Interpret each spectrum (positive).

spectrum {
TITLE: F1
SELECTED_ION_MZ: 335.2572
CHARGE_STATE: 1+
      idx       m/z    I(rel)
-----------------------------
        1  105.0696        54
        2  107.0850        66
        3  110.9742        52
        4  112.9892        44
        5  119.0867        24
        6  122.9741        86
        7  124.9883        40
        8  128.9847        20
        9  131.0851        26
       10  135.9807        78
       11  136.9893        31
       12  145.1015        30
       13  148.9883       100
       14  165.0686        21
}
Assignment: Best ion formula, uncertain: C21H35O3+. Some main peaks are unassigned, so the spectrum may be mixed. Observed at 11.3 min.

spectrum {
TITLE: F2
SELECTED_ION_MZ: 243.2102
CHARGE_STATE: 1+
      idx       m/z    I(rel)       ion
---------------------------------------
        1  105.0698       100   C8H9+
        2  107.0848        14  C8H11+
        3  115.0524        18   C9H7+
        4  117.0704        33   C9H9+
        5  118.0599        20
        6  119.0842        39  C9H11+
        7  123.1164        11  C9H15+
        8  129.0705        35  C10H9+
        9  131.0829        19
       10  133.1006        17 C10H13+
       11  155.0874        13
       12  157.1001         8 C12H13+
       13  159.1172        13 C12H15+
       14  184.0717        11
}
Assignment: Best ion formula, uncertain: C18H27+. Estimated probability 0.73. Observed at 11.3 min.

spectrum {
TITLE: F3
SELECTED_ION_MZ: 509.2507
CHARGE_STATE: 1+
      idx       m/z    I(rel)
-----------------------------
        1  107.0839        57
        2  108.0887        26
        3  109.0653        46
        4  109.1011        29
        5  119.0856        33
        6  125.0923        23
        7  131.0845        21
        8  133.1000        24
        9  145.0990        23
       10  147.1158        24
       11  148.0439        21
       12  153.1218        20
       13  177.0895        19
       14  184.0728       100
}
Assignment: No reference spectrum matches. No formula scored well. Low-mass fragments fit 119.0856 C9H11+, 109.1011 C8H13+, 109.0653 C7H9O+. Observed at 11.3 min.

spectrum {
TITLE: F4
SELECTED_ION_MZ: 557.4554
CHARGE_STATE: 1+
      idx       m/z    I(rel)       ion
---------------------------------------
        1  105.0696        70   C8H9+
        2  107.0851        25  C8H11+
        3  109.1000        94  C8H13+
        4  119.0843       100  C9H11+
        5  121.0994        35  C9H13+
        6  133.0993        37 C10H13+
        7  147.0785        29 C10H11O+
        8  147.1168        39 C11H15+
        9  171.1128        30
       10  213.1635        49 C16H21+
       11  241.1945        26 C18H25+
       12  331.1610        28
       13  333.2770        27 C22H37O2+
       14  473.3554        30
}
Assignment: Best ion formula, uncertain: C36H61O4+. Estimated probability 0.59. Observed at 11.3 min.

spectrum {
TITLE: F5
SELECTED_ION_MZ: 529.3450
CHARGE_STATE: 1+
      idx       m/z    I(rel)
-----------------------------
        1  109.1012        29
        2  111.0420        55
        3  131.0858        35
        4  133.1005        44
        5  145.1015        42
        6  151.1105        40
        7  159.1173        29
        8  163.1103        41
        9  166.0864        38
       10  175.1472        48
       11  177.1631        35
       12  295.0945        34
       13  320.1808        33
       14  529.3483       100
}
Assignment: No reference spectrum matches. No formula scored well. Low-mass fragments fit 159.1173 C12H15+, 145.1015 C11H13+, 133.1005 C10H13+, 131.0858 C10H11+, 109.1012 C8H13+. Observed at 11.4 min.

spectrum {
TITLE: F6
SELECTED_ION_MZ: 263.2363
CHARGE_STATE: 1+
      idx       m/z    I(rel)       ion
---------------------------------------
        1  105.0686       100   C8H9+
        2  107.0840        64  C8H11+
        3  115.0517        26
        4  117.0678        32
        5  119.0839        42  C9H11+
        6  121.0994         6  C9H13+
        7  133.1036         5
        8  145.1046        15
        9  161.0381        30
       10  161.1160        34
       11  173.1322        13
}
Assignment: Best ion formula, uncertain: C18H31O+. Estimated probability 0.65. Observed at 11.4 min.

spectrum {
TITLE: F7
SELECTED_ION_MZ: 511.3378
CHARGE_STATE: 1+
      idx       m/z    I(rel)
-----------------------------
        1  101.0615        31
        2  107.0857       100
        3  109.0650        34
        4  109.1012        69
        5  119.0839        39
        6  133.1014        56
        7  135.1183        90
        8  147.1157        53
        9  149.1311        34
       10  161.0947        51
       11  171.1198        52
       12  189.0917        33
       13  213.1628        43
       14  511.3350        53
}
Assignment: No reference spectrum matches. No formula scored well. Low-mass fragments fit 133.1014 C10H13+, 109.1012 C8H13+, 107.0857 C8H11+. Observed at 11.4 min.

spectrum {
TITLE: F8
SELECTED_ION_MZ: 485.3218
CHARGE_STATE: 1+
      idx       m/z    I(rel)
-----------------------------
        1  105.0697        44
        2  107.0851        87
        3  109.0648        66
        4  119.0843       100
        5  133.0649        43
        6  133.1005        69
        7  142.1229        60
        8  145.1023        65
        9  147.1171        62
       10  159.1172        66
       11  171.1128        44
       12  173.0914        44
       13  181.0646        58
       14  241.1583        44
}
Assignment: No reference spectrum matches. No formula scored well. Low-mass fragments fit 159.1172 C12H15+, 147.1171 C11H15+, 133.1005 C10H13+, 107.0851 C8H11+, 105.0697 C8H9+. Observed at 11.4 min.

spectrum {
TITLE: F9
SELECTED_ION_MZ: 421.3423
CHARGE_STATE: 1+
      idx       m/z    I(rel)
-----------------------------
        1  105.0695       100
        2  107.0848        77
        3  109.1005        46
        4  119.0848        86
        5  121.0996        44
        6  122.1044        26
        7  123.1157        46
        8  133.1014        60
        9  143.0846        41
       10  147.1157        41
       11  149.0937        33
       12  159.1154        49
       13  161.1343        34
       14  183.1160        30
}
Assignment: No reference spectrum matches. No formula scored well. Low-mass fragments fit 133.1014 C10H13+, 105.0695 C8H9+. Observed at 11.4 min.

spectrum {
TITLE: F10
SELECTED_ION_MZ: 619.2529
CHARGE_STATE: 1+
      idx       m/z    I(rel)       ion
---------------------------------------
        1  109.1012        50  C8H13+
        2  124.9914        72
        3  133.1004        75 C10H13+
        4  135.0792       100 C9H11O+
        5  157.1002        42 C12H13+
        6  169.0984        49 C8H18KO+
        7  170.0802        53
        8  179.1428        51 C12H19O+
        9  182.9944        43 C4H7O6S+
       10  191.1075        42 C12H15O2+
       11  211.1494        51 C13H23S+
       12  237.1472        42 C14H21O3+
       13  239.1800        45
       14  246.9574        48
}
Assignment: Best ion formula, uncertain: C27H48KO11S+. Another ion of the same compound would help confirm this. Estimated probability 0.53. Observed at 11.5 min.

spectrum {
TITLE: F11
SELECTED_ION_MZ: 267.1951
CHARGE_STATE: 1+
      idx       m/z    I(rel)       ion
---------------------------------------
        1  105.0338        49  C7H5O+
        2  105.0694        58   C8H9+
        3  107.0850        55  C8H11+
        4  109.0636        37  C7H9O+
        5  109.0997        45  C8H13+
        6  119.0843       100  C9H11+
        7  123.0786        32 C8H11O+
        8  130.0787        54
        9  137.0945        33 C9H13O+
       10  155.0831        28
       11  168.0536        26
       12  174.1026        37
       13  181.1006        34
       14  249.0534        24
}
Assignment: Best ion formula, uncertain: C16H27O3+. Estimated probability 0.85. Observed at 11.5 min.
Structure candidates for C16H26O3 [M+H]+, most likely first: 0.19 COC(=O)C=C(C)CCC=C(C)CCC1OC1(C)C; 0.04 CC(=O)OCC1C(=O)CCC2C(C)(C)CCCC12C; 0.03 methyl 5-hexyl-3,3-dimethyl-6-oxocyclohexene-1-carboxylate, CCCCCCC1CC(C)(C)C=C(C(=O)OC)C1=O; 0.74 something else

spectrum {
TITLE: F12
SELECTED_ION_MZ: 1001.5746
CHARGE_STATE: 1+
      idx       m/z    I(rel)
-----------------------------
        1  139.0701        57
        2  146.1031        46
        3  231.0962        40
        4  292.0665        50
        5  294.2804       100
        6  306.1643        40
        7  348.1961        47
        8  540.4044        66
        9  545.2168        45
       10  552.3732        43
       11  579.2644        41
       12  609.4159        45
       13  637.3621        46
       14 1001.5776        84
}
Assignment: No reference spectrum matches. No formula scored well. Observed at 11.5 min.

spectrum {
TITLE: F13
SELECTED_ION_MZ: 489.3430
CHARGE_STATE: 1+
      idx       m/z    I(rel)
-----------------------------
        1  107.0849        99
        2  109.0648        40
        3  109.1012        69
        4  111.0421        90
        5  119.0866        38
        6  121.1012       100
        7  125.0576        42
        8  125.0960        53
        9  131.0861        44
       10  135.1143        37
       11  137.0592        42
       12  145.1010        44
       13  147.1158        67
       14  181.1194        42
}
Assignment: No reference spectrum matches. No formula scored well. Low-mass fragments fit 145.1010 C11H13+, 131.0861 C10H11+, 121.1012 C9H13+, 109.1012 C8H13+, 107.0849 C8H11+. Observed at 11.5 min.

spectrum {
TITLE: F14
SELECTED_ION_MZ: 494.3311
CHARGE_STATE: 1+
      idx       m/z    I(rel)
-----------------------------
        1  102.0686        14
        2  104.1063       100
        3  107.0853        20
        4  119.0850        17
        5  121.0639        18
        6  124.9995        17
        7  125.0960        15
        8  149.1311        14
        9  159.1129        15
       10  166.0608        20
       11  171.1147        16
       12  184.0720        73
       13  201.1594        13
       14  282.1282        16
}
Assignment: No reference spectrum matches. No formula scored well. Low-mass fragments fit 119.0850 C9H11+, 107.0853 C8H11+, 104.1063 C5H14NO+. Observed at 11.5 min.

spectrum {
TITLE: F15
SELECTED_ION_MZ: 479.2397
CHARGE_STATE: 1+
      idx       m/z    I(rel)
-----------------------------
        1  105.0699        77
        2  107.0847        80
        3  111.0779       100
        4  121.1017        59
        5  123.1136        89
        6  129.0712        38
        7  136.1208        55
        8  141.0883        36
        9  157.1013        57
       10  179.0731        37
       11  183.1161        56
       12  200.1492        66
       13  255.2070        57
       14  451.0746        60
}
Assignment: Best ion formula, uncertain: C24H40KO7+. Another ion of the same compound would help confirm this. Some main peaks are unassigned, so the spectrum may be mixed. Observed at 11.5 min.

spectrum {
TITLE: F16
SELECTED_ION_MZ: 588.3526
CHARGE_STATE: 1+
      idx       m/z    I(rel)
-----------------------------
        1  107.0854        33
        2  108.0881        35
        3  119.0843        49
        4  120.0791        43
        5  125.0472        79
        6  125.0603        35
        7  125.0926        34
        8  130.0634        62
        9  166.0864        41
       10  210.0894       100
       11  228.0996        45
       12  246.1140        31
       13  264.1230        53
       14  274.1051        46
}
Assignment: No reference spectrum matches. No formula scored well. Low-mass fragments fit 125.0603 C7H9O2+, 107.0854 C8H11+. Observed at 11.5 min.

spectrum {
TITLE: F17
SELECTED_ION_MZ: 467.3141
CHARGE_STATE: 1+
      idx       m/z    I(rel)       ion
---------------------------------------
        1  105.0699        53   C8H9+
        2  107.0851       100  C8H11+
        3  109.1001        50  C8H13+
        4  119.0864        51  C9H11+
        5  135.1167        98 C10H15+
        6  136.9988        52
        7  142.0777        53
        8  149.0987        85
        9  153.1515        61
       10  159.1128        56
       11  169.0999        83 C13H13+
       12  173.1322        71 C13H17+
       13  187.1482        84 C14H19+
       14  259.1544        56
}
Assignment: Best ion formula, uncertain: C30H43O4+. This scan alone may not settle the call. Estimated probability 0.80. Observed at 11.5 min.

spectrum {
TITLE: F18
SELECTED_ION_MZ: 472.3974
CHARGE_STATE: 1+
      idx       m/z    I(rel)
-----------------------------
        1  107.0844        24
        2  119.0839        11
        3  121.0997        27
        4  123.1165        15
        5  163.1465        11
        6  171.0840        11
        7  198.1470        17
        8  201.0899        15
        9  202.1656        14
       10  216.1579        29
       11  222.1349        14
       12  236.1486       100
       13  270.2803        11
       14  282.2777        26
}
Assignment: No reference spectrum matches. Candidate ion formulas, none certain: C27H54NO5+ 0.49. Low-mass fragments fit 123.1165 C9H15+. Observed at 11.5 min.

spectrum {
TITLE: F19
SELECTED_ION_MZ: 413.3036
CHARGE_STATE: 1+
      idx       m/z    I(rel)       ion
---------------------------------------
        1  105.0695        27   C8H9+
        2  107.0848        94  C8H11+
        3  109.0653        81  C7H9O+
        4  109.1012        40  C8H13+
        5  119.0840       100  C9H11+
        6  123.0809        34 C8H11O+
        7  131.0843        39 C10H11+
        8  133.1002        39 C10H13+
        9  135.0783        44
       10  143.0848        72 C11H11+
       11  159.1176        55 C12H15+
       12  195.1166        34 C15H15+
       13  208.1710        26
       14  217.0985        25 C17H13+
}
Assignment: Best ion formula, uncertain: C27H41O3+. Estimated probability 0.85. Observed at 11.6 min.
Structure candidates for C27H40O3 [M+H]+, most likely first: 0.09 Calcipotriol, C=C1C(=CC=C2CCCC3(C)C2CCC3C(C)C=CC(O)C2CC2)CC(O)CC1O; 0.05 C=C1C(=CC=C2CCCC3(C)C2CCC3C(C)CC#CC(C)(C)O)CC(O)CC1O; 0.86 something else

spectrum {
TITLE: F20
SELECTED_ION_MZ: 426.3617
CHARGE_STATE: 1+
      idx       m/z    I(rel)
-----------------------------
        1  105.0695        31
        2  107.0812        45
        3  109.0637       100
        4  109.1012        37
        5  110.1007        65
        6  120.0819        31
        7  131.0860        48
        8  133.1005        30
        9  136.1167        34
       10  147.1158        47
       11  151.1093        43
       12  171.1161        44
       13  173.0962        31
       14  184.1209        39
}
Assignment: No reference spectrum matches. No formula scored well. Low-mass fragments fit 133.1005 C10H13+, 131.0860 C10H11+, 109.1012 C8H13+, 105.0695 C8H9+. Observed at 11.6 min.

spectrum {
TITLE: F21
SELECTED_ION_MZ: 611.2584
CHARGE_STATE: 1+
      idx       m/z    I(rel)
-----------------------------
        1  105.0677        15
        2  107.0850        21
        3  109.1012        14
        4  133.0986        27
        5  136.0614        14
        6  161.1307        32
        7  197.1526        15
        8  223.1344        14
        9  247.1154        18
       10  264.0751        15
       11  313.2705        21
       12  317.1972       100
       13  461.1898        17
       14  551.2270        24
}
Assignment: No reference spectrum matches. No formula scored well. Low-mass fragments fit 109.1012 C8H13+, 107.0850 C8H11+. Observed at 11.6 min.

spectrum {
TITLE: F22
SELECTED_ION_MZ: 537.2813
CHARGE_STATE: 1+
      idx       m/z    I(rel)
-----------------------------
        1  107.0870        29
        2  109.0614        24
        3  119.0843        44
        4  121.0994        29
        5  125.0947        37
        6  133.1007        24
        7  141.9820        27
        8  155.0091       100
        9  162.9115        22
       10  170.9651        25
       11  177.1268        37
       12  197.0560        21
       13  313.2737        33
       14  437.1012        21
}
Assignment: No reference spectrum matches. No formula scored well. Low-mass fragments fit 133.1007 C10H13+. Observed at 11.6 min.

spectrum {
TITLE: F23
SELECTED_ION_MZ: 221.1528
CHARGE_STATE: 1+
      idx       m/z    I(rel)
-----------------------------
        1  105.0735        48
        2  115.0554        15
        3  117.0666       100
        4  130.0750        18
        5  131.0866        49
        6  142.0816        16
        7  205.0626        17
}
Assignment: The ion is C14H21O2+. This scan alone may not settle the call. Some main peaks are unassigned, so the spectrum may be mixed. Observed at 11.7 min.

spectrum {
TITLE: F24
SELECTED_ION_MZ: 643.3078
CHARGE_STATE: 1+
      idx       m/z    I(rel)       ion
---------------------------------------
        1  105.0695        36   C8H9+
        2  109.0649        39  C7H9O+
        3  109.0759        30
        4  109.1011        51  C8H13+
        5  113.0599        30 C6H9O2+
        6  121.0992        31
        7  133.1008       100 C10H13+
        8  141.1231        29
        9  187.1124        33 C13H15O+
       10  197.1292        38 C10H22KO+
       11  205.1551        38
       12  233.1289        40 C13H22KO+
       13  349.1452        41
       14  408.2213        31
}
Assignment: Ion C30H52KO12+, likely [M+K]+ of C30H52O12; structure open. Another ion of the same compound would help confirm this. Estimated probability 0.86. Observed at 11.7 min.

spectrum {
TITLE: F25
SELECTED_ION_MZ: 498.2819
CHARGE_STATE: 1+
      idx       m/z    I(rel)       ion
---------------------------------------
        1  106.0503        10 C3H8NO3+
        2  113.0584         9 C6H9O2+
        3  119.0848        12  C9H11+
        4  121.1004         9  C9H13+
        5  123.1171        24  C9H15+
        6  133.1002        12 C10H13+
        7  138.0529         9
        8  144.0997         9
        9  155.0096        15 C3H8O5P+
       10  158.1028        10
       11  212.1454        10
       12  236.1479       100 C10H22NO5+
       13  280.2596        15
       14  313.2714        25 C19H37O3+
}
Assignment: Probably LPS 16:0, C22H44NO9P, as [M+H]+. Estimated probability 0.74. Observed at 11.7 min.

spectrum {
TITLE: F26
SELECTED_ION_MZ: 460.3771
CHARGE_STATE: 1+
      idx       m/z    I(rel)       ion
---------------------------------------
        1  105.0695        31   C8H9+
        2  107.0852        27  C8H11+
        3  108.0870        35
        4  109.1019        31  C8H13+
        5  119.0844       100  C9H11+
        6  121.1000        34  C9H13+
        7  133.1005        59 C10H13+
        8  135.1161        91 C10H15+
        9  147.0781        33
       10  147.1159        55 C11H15+
       11  187.1481        43 C14H19+
       12  189.1633        56 C14H21+
       13  203.1428        38 C14H19O+
       14  237.1581        33
}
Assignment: Best ion formula, uncertain: C29H50NO3+. Estimated probability 0.56. Observed at 11.7 min.

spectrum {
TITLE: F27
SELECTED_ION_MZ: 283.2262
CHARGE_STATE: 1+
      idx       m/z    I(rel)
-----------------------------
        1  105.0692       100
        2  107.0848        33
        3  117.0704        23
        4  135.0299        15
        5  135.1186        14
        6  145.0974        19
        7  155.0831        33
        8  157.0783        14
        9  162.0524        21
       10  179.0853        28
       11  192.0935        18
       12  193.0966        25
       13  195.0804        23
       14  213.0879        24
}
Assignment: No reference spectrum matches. No formula scored well. Observed at 11.8 min.

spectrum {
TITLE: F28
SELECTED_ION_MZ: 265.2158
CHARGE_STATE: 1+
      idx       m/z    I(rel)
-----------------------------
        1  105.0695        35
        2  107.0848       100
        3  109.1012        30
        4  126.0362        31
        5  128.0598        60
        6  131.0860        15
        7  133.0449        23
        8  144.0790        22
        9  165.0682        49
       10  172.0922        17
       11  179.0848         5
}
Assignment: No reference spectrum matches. No formula scored well. Low-mass fragments fit 109.1012 C8H13+, 105.0695 C8H9+. Observed at 11.8 min.

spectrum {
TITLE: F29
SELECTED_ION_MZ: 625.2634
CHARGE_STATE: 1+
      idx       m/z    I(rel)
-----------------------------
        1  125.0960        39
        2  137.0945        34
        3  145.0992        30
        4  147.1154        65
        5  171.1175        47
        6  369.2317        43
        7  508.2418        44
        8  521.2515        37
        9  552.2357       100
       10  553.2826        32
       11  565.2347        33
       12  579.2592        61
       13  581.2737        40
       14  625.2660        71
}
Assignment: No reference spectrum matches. Candidate ion formulas, none certain: C35H37N4O7+ 0.11. Losses from the precursor: CO2 to 581.2737, CH2O2 to 579.2592. Observed at 11.8 min.

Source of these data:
Source: Oldenlandia diffusa
Instrument: 6545 Q-TOF LC/MS
Preparation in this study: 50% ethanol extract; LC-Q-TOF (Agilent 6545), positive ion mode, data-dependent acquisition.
Material: herbal medicine (traditional Chinese medicine) extract
Extract: 50% ethanol
Project: TCM BHSSC 50% EtOH extract Positive ion data
